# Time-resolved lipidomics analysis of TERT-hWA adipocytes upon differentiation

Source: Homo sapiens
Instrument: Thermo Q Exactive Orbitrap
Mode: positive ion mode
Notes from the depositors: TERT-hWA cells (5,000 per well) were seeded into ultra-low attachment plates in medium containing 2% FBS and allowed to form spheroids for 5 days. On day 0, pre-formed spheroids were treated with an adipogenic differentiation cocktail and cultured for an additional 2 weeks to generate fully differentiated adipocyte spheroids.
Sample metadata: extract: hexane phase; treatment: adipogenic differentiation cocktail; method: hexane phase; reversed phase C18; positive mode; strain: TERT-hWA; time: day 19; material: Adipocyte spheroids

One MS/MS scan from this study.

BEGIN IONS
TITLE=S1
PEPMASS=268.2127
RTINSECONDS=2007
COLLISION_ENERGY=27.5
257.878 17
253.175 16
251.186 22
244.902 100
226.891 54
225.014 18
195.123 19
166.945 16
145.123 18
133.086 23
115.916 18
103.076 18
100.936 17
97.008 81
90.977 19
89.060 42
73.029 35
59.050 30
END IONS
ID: Ion formula probably C12H30NO5+. Another ion of the same compound would help confirm this. Some main peaks are unassigned, so the spectrum may be mixed. The spectrum may be mixed.
